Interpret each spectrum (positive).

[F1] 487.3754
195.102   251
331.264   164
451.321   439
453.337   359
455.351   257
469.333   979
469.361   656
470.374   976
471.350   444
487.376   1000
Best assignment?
Precursor loses CH4O to 455.351. tR 641 s.

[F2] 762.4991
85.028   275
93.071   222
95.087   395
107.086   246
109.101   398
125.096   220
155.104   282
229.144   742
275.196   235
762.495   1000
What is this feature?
Fragments with one fitting formula: 107.086 C8H11+, 95.087 C7H11+, 93.071 C7H9+. tR 642 s.

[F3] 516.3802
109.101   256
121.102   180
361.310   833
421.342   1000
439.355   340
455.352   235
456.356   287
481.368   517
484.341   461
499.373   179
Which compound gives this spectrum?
No confident match or formula. tR 643 s.

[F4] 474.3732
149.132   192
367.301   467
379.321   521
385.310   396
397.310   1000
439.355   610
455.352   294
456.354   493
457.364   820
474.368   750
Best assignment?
No confident match or formula. tR 644 s.

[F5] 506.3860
137.095   195
147.116   271
151.112   350 (C10H15O+)
317.247   937 (C21H33O2+)
453.336   364 (C30H45O3+)
454.343   468 (C30H46O3+•)
455.352   343
471.346   1000 (C30H47O4+)
472.348   204
489.358   592 (C30H49O5+)
What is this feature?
Tentative composition C30H52NO5+. Estimated probability 0.81. tR 645 s.

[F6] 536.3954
85.065   282 (C5H9O+)
109.100   180
123.117   172
125.096   805 (C8H13O+)
143.105   364
149.096   325 (C10H13O+)
167.107   432 (C10H15O2+)
289.254   543 (C20H33O+)
306.278   1000
307.275   249
Annotation?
Tentative composition C31H54NO6+. Estimated probability 0.57. tR 645 s.

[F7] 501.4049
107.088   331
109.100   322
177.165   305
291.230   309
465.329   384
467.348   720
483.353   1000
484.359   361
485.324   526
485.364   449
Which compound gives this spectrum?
Tentative composition C31H53N2O3+. This ion alone may not settle the call. tR 645 s.

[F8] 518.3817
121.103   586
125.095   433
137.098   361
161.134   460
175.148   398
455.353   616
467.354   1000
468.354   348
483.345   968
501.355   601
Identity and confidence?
Precursor loses NH3 to 501.355, H2O + NH3 to 483.345. Fragments with one fitting formula: 137.098 C9H13O+. Tentative formulas, best first: C29H53NNaO5+ 0.13. tR 646 s.

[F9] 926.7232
109.101   52 (C8H13+)
177.164   284 (C13H21+)
189.164   76 (C14H21+)
195.174   116 (C13H23O+)
409.345   81
437.342   489 (C30H45O2+)
438.346   84
455.353   1000 (C30H47O3+)
456.356   202
472.379   155 (C30H50NO3+)
What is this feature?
Likely formula C30H46O3 ([2M+NH4]+, ion C60H96NO6+). This ion alone may not settle the call. Estimated probability 0.74. tR 647 s.

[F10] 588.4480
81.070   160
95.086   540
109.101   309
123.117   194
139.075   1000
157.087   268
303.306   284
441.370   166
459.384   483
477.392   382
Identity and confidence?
Fragments with one fitting formula: 95.086 C7H11+, 81.070 C6H9+. tR 650 s.

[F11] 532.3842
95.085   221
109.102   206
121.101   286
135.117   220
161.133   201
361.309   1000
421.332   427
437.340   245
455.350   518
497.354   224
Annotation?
Likely formula C28H50O8 ([M+NH4]+, ion C28H54NO8+). tR 650 s.

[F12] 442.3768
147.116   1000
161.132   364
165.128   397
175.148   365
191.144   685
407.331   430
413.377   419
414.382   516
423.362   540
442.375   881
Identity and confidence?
Likely formula C30H48O2 ([M+H]+, ion C30H49O2+). Class: Prenol lipids. What was isolated is the M+1 isotope of that ion. Estimated probability 0.79. tR 650 s.

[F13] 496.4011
177.093   75 (C11H13O2+)
177.164   231 (C13H21+)
237.113   113 (C13H17O4+)
425.341   82 (C29H45O2+)
437.341   328
443.352   344 (C29H47O3+)
455.351   366
461.362   1000 (C29H49O4+)
462.366   169
479.389   80
What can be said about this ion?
Tentative composition C29H54NO5+. Estimated probability 0.81. tR 651 s.

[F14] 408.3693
89.060   182
133.085   160
151.097   39
177.113   65
195.123   332 (C8H19O5+)
196.128   31
285.279   39
391.341   1000 (C22H47O5+)
392.344   161
408.364   40
Which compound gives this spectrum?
[M+NH4]+ of C22H46O5; a weak lead is 2-[2-[2-(2-tetradecoxyethoxy)ethoxy]ethoxy]ethanol, CCCCCCCCCCCCCCOCCOCCOCCOCCO or something close to it. Class: Organooxygen compounds. Estimated probability 0.62. tR 652 s.
Structure candidates for C22H46O5 [M+NH4]+, most likely first: 2-[2-[2-(2-tetradecoxyethoxy)ethoxy]ethoxy]ethanol, CCCCCCCCCCCCCCOCCOCCOCCOCCO: 0.62; something else: 0.38

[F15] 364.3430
85.101   88 (C6H13+)
89.060   483
107.068   45
113.135   36
133.086   303
134.088   35
151.097   1000 (C6H15O4+)
197.224   44
347.314   776
348.318   132
Which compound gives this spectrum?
Likely formula C20H42O4 ([M+NH4]+, ion C20H46NO4+). Class: Organooxygen compounds. This scan alone may not settle the call. Estimated probability 0.91. tR 652 s.
Structure candidates for C20H42O4 [M+NH4]+, most likely first: 2-[2-(2-tetradecoxyethoxy)ethoxy]ethanol, CCCCCCCCCCCCCCOCCOCCOCCO: 0.43; something else: 0.57

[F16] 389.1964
185.096   263 (C13H13O+)
241.121   158
265.159   186 (C19H21O+)
267.137   244 (C18H19O2+)
283.168   174
293.152   705
311.164   1000 (C20H23O3+)
329.174   861 (C20H25O4+)
335.164   214 (C22H23O3+)
389.196   274 (C22H29O6+ precursor)
Best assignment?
Likely formula C22H28O6 ([M+H]+, ion C22H29O6+). Class: Prenol lipids. Estimated probability 0.90. tR 653 s.

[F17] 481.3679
109.101   65 (C8H13+)
121.101   38
187.148   31 (C14H19+)
217.195   54 (C16H25+)
285.221   29 (C20H29O+)
403.336   81 (C30H43+)
421.345   172
422.350   35
463.359   67 (C32H47O2+)
481.368   1000 (C32H49O3+ precursor)
Best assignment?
The ion is C32H49O3+. Estimated probability 0.95. tR 653 s.

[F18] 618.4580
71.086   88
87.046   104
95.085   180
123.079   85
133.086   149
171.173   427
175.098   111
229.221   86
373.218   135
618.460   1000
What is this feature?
Fragments with one fitting formula: 71.086 C5H11+. tR 654 s.

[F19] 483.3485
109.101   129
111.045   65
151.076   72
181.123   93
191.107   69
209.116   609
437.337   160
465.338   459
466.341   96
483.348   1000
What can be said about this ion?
Tentative composition C31H47O4+. tR 656 s.

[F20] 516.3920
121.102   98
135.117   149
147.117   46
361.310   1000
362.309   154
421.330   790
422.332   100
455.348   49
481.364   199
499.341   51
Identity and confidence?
Unknown. tR 657 s.

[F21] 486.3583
147.118   234
423.324   291
433.312   177 (C30H41O2+)
451.321   680 (C30H43O3+)
452.323   180
467.316   415
468.321   385
468.368   192
469.332   1000 (C30H45O4+)
486.356   251 (C30H48NO4+ precursor)
What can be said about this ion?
Likely formula C30H44O4 ([M+NH4]+, ion C30H48NO4+). This scan alone may not settle the call. Estimated probability 0.89. tR 658 s.

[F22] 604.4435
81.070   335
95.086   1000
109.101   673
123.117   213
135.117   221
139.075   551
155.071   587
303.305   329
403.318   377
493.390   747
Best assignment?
Fragments with one fitting formula: 109.101 C8H13+, 95.086 C7H11+, 81.070 C6H9+. tR 658 s.

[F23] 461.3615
95.085   292 (C7H11+)
97.101   246 (C7H13+)
109.102   300 (C8H13+)
123.116   256
139.077   263 (C8H11O2+)
177.091   358 (C11H13O2+)
349.311   260 (C23H41O2+)
425.345   555 (C29H45O2+)
443.352   1000 (C29H47O3+)
461.361   719 (C29H49O4+ precursor)
Annotation?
Tentative composition C29H49O4+. Estimated probability 0.54. tR 660 s.

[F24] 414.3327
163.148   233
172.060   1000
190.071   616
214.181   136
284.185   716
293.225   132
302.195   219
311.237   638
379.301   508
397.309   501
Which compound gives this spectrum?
Precursor loses NH3 to 397.309. tR 661 s.

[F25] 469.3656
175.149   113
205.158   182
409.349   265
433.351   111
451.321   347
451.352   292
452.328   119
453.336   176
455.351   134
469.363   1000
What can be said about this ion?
No annotation. tR 661 s.

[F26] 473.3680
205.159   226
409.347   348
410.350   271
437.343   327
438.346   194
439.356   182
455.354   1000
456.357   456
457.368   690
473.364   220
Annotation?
Not annotated. tR 663 s.

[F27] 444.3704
95.086   140 (C7H11+)
97.101   63 (C7H13+)
109.101   137 (C8H13+)
123.117   103
135.117   80
137.134   76 (C10H17+)
289.289   154
349.310   1000 (C23H41O2+)
350.313   192
409.332   99 (C25H45O4+)
What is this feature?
Tentative composition C25H50NO5+. Estimated probability 0.54. tR 665 s.

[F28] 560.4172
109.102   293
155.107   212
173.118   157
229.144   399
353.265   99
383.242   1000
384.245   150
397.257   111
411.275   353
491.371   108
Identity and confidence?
Fragments with one fitting formula: 109.102 C8H13+. tR 667 s.

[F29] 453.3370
109.102   151 (C8H13+)
201.163   98 (C15H21+)
205.124   83 (C13H17O2+)
205.159   84 (C14H21O+)
217.160   85 (C15H21O+)
219.175   134 (C15H23O+)
235.168   126
407.331   237 (C29H43O+)
435.324   313
453.337   1000 (C30H45O3+ precursor)
What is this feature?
The ion is C30H45O3+. Estimated probability 0.99. tR 667 s.

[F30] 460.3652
81.070   145 (C6H9+)
95.086   325 (C7H11+)
109.102   240 (C8H13+)
123.117   176
135.117   141
289.289   1000
290.293   184
305.283   246
349.310   598 (C23H41O2+)
409.330   148
Which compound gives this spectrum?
Likely formula C25H46O6 ([M+NH4]+, ion C25H50NO6+). Estimated probability 0.94. tR 667 s.

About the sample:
Source given for the study: eudicotyledons
Mass spectrometer: Maxis II q-TOF
Preparation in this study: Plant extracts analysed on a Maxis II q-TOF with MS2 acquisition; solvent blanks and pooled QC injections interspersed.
Title: Various plant parts
MassIVE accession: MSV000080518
